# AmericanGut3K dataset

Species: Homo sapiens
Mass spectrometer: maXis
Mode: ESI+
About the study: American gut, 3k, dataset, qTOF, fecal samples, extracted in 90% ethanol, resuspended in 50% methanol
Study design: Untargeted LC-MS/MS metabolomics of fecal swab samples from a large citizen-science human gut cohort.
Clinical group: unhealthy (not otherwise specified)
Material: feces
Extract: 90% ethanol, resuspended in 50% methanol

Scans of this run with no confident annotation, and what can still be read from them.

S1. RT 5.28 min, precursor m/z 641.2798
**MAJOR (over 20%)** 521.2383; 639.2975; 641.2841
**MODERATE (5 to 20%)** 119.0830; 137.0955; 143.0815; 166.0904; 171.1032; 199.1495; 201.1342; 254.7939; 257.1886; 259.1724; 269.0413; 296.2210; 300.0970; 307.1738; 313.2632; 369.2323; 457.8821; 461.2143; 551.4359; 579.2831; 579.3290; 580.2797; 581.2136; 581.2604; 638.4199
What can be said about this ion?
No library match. Formula: undetermined. Neutral losses: C2H4O2 to 581.2604, C6H12O6 to 461.2143.

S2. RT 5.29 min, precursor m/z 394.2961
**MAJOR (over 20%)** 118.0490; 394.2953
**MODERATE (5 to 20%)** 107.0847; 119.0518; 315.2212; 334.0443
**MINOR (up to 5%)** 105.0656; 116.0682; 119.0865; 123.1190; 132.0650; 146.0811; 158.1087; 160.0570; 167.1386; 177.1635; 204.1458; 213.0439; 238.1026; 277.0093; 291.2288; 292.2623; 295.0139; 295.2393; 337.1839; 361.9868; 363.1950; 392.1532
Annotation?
Ion formula probably C23H40NO4+. This scan alone may not settle the call.

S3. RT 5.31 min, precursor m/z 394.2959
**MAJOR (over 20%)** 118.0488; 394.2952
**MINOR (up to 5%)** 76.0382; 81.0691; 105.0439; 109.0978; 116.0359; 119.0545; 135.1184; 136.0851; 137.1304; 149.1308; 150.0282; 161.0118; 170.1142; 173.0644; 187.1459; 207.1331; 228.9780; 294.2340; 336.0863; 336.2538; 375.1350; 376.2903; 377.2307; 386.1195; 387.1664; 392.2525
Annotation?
Ion formula probably C23H40NO4+.
Assigned peaks: 394.2952: precursor | 336.2538: C20H34NO3+ (loss of C3H6O) | 294.2340: C22H30+• | 118.0488: C4H8NO3+ | 81.0691: C6H9+ | 76.0382: C2H6NO2+

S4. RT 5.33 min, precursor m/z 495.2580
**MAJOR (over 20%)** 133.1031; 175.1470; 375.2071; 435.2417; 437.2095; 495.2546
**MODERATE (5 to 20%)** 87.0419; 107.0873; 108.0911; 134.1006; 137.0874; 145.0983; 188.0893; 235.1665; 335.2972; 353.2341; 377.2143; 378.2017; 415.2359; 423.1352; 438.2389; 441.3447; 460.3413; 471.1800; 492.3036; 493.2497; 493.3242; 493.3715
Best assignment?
Ion formula probably C24H40NaO9+. This scan alone may not settle the call.

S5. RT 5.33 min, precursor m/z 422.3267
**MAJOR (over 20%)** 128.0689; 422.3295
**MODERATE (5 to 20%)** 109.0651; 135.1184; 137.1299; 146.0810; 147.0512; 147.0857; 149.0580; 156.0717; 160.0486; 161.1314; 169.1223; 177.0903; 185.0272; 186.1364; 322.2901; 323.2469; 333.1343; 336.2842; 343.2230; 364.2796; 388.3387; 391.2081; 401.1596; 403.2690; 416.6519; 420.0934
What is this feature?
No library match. Formula: undetermined. Neutral losses: H2S to 388.3387. Small ions: 161.1314 C12H17+, 146.0810 C6H12NO3+, 109.0651 C7H9O+.

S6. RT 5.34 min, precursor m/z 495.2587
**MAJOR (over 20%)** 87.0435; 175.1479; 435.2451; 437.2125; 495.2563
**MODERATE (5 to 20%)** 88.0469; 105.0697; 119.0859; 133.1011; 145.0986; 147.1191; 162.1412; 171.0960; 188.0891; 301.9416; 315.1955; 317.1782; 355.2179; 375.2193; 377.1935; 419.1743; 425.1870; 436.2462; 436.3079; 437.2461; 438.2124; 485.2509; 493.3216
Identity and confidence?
Ion formula probably C24H40NaO9+. This scan alone may not settle the call.

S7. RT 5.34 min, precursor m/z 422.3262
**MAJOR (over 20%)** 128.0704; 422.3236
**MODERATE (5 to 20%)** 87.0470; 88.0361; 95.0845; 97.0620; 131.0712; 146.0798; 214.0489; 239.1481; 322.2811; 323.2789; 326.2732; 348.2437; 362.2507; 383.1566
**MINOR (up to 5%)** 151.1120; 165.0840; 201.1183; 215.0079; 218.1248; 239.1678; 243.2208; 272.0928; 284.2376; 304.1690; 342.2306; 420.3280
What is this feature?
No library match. Formula: undetermined. Small ions: 151.1120 C10H15O+, 146.0798 C6H12NO3+, 95.0845 C7H11+.

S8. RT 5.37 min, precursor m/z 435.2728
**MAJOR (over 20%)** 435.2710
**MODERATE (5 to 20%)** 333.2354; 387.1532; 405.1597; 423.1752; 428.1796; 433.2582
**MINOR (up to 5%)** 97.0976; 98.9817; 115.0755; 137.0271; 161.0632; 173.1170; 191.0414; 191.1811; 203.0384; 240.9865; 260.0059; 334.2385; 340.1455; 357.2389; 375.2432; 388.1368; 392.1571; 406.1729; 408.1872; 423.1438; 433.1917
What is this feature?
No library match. Formula: undetermined. Small ions: 115.0755 C6H11O2+.

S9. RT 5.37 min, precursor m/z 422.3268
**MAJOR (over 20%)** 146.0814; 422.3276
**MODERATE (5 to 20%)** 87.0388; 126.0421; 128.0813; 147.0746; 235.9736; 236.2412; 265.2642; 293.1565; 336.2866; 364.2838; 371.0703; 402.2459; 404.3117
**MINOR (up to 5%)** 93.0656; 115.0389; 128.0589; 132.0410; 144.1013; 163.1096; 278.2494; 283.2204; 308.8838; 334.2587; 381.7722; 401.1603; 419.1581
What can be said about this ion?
Ion formula probably C25H44NO4+.

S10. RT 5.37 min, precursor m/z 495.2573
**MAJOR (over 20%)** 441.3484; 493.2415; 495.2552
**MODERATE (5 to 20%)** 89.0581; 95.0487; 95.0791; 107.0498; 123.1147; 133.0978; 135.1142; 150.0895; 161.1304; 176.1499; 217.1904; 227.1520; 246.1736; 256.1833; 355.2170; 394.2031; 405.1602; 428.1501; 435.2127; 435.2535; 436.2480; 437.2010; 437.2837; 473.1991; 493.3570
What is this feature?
Ion formula probably C24H40NaO9+. This scan alone may not settle the call.

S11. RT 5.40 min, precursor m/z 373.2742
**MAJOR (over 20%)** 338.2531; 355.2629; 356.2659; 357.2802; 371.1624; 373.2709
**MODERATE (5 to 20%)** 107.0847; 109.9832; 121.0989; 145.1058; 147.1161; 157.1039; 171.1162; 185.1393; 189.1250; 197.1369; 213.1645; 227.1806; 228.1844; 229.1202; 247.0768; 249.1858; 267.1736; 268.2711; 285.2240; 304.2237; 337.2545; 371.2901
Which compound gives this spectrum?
The ion is C24H37O3+.

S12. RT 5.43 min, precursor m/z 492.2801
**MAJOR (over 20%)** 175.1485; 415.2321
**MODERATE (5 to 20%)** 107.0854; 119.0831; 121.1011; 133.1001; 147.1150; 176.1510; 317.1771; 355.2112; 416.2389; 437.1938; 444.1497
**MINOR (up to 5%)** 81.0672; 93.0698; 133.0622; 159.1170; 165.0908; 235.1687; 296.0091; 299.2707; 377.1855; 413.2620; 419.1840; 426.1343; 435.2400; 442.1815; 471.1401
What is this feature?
Likely formula C23H38O10 ([M+NH4]+, ion C23H42NO10+). Likely class: Carboxylic acids and derivatives.
Possible structures for C23H38O10 [M+NH4]+ (probability): 9% (4,6,7,9-tetraacetyloxy-5-propyldecan-2-yl) acetate, CCCC(C(CC(C)OC(C)=O)OC(C)=O)C(OC(C)=O)C(CC(C)OC(C)=O)OC(C)=O | 5% CCCC(CC(CC(CC(CC(C)OC(C)=O)OC(C)=O)OC(C)=O)OC(C)=O)OC(C)=O (in silico) | 86% other
Assigned peaks: 415.2321: C21H35O8+ (loss of C2H7NO2) | 355.2112: C19H31O6+ | 235.1687: C15H23O2+ | 175.1485: C13H19+ | 133.1001: C10H13+ | 121.1011: C9H13+ | 107.0854: C8H11+ | 93.0698: C7H9+

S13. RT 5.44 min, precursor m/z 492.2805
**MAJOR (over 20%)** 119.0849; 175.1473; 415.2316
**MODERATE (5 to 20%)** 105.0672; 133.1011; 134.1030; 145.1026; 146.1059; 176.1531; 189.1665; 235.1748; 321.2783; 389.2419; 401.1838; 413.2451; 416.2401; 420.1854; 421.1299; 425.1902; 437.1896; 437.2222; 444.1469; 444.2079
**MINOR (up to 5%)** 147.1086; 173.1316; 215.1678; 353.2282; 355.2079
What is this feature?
Likely formula C23H38O10 ([M+NH4]+, ion C23H42NO10+). This scan alone may not settle the call.
Assigned peaks: 420.1854: C18H30NO10+ (loss of C5H12) | 416.2401: C21H36O8+• | 415.2316: C21H35O8+ (loss of C2H7NO2) | 321.2783: C21H37O2+ | 175.1473: C13H19+ | 173.1316: C13H17+ | 133.1011: C10H13+ | 119.0849: C9H11+

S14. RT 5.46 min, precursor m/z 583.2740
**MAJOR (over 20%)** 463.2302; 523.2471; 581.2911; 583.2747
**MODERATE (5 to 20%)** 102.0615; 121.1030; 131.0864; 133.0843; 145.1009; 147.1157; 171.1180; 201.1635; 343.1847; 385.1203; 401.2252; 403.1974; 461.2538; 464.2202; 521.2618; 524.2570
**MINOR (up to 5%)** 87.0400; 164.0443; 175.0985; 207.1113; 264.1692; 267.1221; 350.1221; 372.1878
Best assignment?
Ion formula probably C27H44NaO12+. This scan alone may not settle the call.

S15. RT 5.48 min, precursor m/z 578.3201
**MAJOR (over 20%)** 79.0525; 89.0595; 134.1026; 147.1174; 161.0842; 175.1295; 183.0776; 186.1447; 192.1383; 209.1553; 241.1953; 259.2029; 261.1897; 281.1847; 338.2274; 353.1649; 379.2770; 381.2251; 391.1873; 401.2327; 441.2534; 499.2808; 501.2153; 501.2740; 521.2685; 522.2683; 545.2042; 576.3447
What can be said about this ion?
Ion formula probably C27H48NO12+. This scan alone may not settle the call.

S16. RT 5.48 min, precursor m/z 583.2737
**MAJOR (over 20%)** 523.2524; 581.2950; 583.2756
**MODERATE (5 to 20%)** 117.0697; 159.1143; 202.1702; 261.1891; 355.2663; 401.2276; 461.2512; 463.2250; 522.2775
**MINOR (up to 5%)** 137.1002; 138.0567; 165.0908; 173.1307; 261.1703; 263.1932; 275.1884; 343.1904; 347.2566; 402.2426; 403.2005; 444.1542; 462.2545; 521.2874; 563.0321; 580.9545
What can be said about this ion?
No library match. Formula: undetermined. Neutral losses: C2H4O2 to 523.2524. Small ions: 117.0697 C9H9+.

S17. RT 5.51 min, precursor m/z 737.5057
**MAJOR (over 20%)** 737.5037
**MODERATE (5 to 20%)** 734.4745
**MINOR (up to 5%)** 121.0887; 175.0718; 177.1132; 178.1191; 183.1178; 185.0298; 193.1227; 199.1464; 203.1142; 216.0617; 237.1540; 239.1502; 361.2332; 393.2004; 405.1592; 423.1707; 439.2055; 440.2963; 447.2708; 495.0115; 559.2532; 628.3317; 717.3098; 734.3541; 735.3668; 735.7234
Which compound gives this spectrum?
Ion formula probably C36H74NaO13+. This ion alone may not settle the call.

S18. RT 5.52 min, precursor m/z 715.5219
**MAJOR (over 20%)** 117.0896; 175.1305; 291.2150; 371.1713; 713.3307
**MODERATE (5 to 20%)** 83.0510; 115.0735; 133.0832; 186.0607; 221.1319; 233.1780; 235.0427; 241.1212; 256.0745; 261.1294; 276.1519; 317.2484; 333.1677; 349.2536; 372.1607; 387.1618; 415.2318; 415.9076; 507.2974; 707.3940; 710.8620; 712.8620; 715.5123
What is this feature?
Ion formula probably C36H75O13+. This scan alone may not settle the call.

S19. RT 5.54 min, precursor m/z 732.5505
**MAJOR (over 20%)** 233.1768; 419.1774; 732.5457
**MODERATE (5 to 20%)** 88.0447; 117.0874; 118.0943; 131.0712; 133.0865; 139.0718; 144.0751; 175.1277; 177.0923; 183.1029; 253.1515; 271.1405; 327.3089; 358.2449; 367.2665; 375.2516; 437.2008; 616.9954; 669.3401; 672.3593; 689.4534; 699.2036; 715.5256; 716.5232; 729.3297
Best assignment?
Ion formula probably C36H78NO13+. This scan alone may not settle the call.
